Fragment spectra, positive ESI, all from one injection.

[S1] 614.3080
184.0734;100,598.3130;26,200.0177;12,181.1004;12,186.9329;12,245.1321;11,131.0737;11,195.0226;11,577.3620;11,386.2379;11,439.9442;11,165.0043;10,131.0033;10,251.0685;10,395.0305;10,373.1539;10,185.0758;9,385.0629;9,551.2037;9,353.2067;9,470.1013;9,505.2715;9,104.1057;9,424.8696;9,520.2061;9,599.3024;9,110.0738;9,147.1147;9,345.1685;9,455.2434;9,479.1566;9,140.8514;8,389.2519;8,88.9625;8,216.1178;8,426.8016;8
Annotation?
Ion formula probably C30H49NO10P+. RT = 4.6 min.
Fragment ions: 131.0737: C9H9N+• | 181.1004: C14H13+ | 200.0177: C7H6NO6+ | 245.1321: C19H17+ | 251.0685: C9H16O6P+ | 353.2067: C16H34O6P+ | 389.2519: C20H37O7+ | 455.2434: C27H35O6+ (loss of C3H14NO4P) | 505.2715: C28H42O6P+ (loss of C2H7NO4)

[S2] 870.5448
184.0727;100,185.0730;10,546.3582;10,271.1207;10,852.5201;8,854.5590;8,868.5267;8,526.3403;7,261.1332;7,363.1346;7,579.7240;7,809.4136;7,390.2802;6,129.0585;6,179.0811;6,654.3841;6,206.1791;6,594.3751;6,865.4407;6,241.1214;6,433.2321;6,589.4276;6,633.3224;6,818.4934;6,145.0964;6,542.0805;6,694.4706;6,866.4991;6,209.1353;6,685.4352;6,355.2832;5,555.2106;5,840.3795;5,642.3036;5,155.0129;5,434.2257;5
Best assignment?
Ion formula probably C46H81NO12P+. This ion alone may not settle the call. RT = 7.3 min.
Fragment ions: 261.1332: C12H21O6+ | 355.2832: C21H39O4+ | 363.1346: C19H24O5P+ | 390.2802: C27H36NO+ | 526.3403: C28H48NO8+ | 546.3582: C28H53NO7P+ | 589.4276: C32H61O9+ | 594.3751: C29H57NO9P+ | 642.3036: C31H49NO11P+ | 818.4934: C45H73NO10P+ (loss of CH8O2)

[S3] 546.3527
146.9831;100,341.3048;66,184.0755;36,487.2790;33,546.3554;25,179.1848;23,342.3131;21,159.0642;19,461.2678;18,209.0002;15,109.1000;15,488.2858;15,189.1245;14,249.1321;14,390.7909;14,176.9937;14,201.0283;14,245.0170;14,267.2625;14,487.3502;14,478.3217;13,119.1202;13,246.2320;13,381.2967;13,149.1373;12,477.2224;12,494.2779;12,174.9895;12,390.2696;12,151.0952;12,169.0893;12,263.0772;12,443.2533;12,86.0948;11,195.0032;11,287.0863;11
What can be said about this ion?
Ion formula probably C26H54NNaO7P+. RT = 7.3 min

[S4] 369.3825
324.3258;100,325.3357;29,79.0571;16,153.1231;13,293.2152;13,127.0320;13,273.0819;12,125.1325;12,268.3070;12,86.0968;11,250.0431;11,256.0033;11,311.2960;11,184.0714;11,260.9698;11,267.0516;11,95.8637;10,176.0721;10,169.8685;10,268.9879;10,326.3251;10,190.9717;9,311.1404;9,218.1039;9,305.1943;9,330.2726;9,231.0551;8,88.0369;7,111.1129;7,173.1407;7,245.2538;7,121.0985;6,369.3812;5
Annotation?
Ion formula probably C23H49N2O+. RT = 7.9 min

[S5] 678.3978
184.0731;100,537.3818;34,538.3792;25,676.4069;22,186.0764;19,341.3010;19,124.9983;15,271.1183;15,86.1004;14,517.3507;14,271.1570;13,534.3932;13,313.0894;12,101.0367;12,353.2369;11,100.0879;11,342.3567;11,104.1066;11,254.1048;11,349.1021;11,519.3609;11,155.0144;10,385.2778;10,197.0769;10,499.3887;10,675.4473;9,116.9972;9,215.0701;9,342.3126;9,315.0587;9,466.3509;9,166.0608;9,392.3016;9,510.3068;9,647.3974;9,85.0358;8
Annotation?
Ion formula probably C33H61NO11P+. RT = 7.9 min.
Fragment ions: 104.1066: C5H14NO+ | 215.0701: C13H11O3+ | 271.1183: C13H19O6+ | 271.1570: C17H21NO2+• | 353.2369: C23H31NO2+• | 392.3016: C20H42NO6+ | 466.3509: C27H48NO5+ | 499.3887: C29H56O4P+ (loss of C4H5NO7) | 510.3068: C27H44NO8+ (loss of C6H17O3P) | 519.3609: C31H52O4P+ (loss of C2H9NO7) | 534.3932: C28H57NO6P+ (loss of C5H4O5) | 537.3818: C31H53O7+ (loss of C2H8NO4P) | 538.3792: C31H55O5P+•

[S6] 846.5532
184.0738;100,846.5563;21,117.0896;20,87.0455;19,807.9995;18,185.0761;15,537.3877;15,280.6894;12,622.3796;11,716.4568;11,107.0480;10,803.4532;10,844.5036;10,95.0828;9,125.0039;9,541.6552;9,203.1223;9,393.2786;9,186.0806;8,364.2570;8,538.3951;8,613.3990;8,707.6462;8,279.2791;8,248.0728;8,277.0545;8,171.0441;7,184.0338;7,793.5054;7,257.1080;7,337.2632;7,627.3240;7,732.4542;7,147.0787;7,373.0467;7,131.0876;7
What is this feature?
Ion formula probably C44H81NO12P+. A better scan would help confirm this. RT = 8.0 min

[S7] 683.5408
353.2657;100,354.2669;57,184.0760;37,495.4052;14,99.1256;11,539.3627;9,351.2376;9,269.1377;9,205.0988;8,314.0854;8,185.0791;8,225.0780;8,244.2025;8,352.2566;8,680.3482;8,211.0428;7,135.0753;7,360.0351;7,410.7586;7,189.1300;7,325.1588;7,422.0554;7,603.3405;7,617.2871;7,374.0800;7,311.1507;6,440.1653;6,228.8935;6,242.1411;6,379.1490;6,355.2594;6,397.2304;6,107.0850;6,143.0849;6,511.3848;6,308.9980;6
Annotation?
Low-mass fragments fit 143.0849 C11H11+, 107.0850 C8H11+. Formula: undetermined. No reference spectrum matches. RT = 8.5 min

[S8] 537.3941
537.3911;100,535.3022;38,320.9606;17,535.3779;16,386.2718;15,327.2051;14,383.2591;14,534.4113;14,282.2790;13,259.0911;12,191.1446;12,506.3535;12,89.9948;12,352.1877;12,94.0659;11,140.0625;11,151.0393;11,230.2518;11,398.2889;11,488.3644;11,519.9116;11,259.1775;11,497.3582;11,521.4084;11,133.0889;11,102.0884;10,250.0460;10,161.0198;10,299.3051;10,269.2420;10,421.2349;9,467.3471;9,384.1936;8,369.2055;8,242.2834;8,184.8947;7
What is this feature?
Precursor loses CH5N to 506.3535. Low-mass fragments fit 94.0659 C6H8N+. Formula: undetermined. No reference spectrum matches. RT = 8.5 min

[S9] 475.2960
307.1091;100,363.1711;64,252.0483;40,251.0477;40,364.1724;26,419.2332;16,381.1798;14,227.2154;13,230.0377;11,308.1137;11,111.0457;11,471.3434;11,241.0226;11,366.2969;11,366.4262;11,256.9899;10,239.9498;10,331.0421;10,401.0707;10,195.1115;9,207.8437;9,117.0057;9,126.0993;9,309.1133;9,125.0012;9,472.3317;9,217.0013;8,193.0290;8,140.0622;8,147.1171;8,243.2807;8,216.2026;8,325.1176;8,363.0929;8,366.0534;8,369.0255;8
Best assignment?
Ion formula probably C28H44O4P+. RT = 8.7 min.
Structure candidates for C28H43O4P [M+H]+, most likely first: CC(C)(C)CC(C)(C)c1ccc(OP(=O)(O)Oc2ccc(C(C)(C)CC(C)(C)C)cc2)cc1 0.13 | bis(2,4-ditert-butylphenyl) hydrogen phosphate, CC(C)(C)c1ccc(OP(=O)(O)Oc2ccc(C(C)(C)C)cc2C(C)(C)C)c(C(C)(C)C)c1 0.09 | other 0.78
Fragment ions: 147.1171: C11H15+ | 307.1091: C16H20O4P+ (loss of C12H24) | 363.1711: C20H28O4P+ (loss of C8H16) | 419.2332: C24H36O4P+ (loss of C4H8)

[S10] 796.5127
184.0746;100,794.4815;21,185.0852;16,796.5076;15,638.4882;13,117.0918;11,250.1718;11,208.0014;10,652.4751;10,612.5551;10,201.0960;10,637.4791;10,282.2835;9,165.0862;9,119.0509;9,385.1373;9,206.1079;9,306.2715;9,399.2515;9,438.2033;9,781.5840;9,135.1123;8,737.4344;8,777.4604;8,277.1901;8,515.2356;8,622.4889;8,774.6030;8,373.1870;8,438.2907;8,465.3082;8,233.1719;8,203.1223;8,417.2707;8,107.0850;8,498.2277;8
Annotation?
Ion formula probably C43H75NO10P+. RT = 9.1 min.
Fragment ions: 107.0850: C8H11+ | 117.0918: C6H13O2+ | 208.0014: C5H7NO6P+ | 438.2033: C22H33NO6P+ | 498.2277: C24H37NO8P+ | 737.4344: C40H66O10P+ (loss of C3H9N) | 796.5076: precursor

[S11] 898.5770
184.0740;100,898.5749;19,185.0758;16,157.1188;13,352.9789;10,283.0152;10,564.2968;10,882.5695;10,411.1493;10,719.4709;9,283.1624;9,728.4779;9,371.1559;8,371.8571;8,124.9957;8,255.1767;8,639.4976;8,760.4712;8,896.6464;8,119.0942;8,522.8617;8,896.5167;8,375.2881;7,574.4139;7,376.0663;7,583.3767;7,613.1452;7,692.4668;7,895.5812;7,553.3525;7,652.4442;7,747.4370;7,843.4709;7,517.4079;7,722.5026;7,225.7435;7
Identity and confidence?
Ion formula probably C48H85NO12P+. RT = 9.3 min.
Fragment ions: 283.0152: C15H8O4P+ | 375.2881: C24H39O3+ | 376.0663: C17H14NO9+ | 517.4079: C29H57O7+ | 583.3767: C32H56O7P+ | 652.4442: C36H62NO9+ | 760.4712: C39H71NO11P+ (loss of C9H14O) | 898.5749: precursor

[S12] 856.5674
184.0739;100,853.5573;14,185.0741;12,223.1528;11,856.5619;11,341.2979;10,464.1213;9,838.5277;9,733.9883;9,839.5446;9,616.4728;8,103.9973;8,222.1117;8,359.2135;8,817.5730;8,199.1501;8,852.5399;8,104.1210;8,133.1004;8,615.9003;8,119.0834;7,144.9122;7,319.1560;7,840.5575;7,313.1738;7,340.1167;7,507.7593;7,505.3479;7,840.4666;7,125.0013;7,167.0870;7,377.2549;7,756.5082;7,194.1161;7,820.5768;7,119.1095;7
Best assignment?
Ion formula probably C46H83NO11P+. RT = 9.3 min.
Fragment ions: 103.9973: C2H2NO4+ | 133.1004: C10H13+ | 222.1117: C12H16NO3+ | 223.1528: C10H23O5+ | 377.2549: C19H37O7+ | 616.4728: C34H67NO6P+ | 839.5446: C46H80O11P+ (loss of NH3) | 856.5619: precursor

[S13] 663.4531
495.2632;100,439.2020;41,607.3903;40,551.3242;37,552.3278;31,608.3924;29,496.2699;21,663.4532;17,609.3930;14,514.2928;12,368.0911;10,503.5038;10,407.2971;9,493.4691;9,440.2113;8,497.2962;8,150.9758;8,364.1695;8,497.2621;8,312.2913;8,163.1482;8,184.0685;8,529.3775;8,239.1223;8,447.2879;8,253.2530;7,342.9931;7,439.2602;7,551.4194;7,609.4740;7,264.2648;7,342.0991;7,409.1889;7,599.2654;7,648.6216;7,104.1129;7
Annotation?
Tentatively Tris(2,4-di-tert-butylphenyl)phosphate, CC(C)(C)c1ccc(OP(=O)(Oc2ccc(C(C)(C)C)cc2C(C)(C)C)Oc2ccc(C(C)(C)C)cc2C(C)(C)C)c(C(C)(C)C)c1 or a related isomer (C42H63O4P, [M+H]+). RT = 9.5 min.
Structure candidates for C42H63O4P [M+H]+, most likely first: Tris(2,4-di-tert-butylphenyl)phosphate, CC(C)(C)c1ccc(OP(=O)(Oc2ccc(C(C)(C)C)cc2C(C)(C)C)Oc2ccc(C(C)(C)C)cc2C(C)(C)C)c(C(C)(C)C)c1 0.42 | tris(2,6-ditert-butylphenyl) phosphate, CC(C)(C)c1cccc(C(C)(C)C)c1OP(=O)(Oc1c(C(C)(C)C)cccc1C(C)(C)C)Oc1c(C(C)(C)C)cccc1C(C)(C)C 0.06 | CC(C)(C)c1cc(OP(=O)(Oc2ccc(C(C)(C)C)cc2C(C)(C)C)Oc2ccc(C(C)(C)C)cc2C(C)(C)C)cc(C(C)(C)C)c1 0.03 | other 0.49
Fragment ions: 163.1482: C12H19+ | 253.2530: C17H33O+ | 439.2020: C26H32O4P+ | 495.2632: C30H40O4P+ (loss of C12H24) | 529.3775: C33H54O3P+ (loss of C9H10O) | 607.3903: C38H56O4P+ (loss of C4H8) | 663.4532: precursor

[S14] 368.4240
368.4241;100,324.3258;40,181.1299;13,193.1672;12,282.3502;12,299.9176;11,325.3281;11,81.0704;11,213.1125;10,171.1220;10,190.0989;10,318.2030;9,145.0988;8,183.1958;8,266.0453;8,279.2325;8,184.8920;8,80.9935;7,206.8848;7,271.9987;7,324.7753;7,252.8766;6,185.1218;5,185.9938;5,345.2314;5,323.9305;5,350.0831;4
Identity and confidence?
Ion formula probably C25H54N+. A better scan would help confirm this. RT = 9.5 min

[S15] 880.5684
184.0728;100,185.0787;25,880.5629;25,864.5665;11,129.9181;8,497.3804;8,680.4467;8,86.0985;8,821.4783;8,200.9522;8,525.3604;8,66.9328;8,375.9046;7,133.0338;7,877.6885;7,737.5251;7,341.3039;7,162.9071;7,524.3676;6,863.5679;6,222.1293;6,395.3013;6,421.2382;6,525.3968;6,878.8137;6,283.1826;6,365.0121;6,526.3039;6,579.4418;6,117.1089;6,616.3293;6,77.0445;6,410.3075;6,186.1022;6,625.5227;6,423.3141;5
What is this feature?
Ion formula probably C46H84NNaO11P+. This ion alone may not settle the call. RT = 9.5 min.
Fragment ions: 341.3039: C21H41O3+ | 395.3013: C20H43O7+ | 497.3804: C27H54NaO6+ | 880.5629: precursor

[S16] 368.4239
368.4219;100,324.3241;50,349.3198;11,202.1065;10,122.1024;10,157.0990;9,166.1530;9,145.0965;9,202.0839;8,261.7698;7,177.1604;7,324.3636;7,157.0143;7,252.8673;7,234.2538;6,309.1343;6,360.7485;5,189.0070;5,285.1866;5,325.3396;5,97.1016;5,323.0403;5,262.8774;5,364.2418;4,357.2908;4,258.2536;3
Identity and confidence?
Low-mass fragments fit 145.0965 C6H13N2O2+, 97.1016 C7H13+. Formula: undetermined. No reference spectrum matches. RT = 9.5 min

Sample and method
Sample origin: Mus musculus
Acquired on: maXis
This injection: extract: ethanol-water (9:1); sex: female; genotype: germ free; method: extraction ethanol-water (9:1); C18 positive ESI; health: healthy
Data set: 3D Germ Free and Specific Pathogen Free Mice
Keywords: mouse
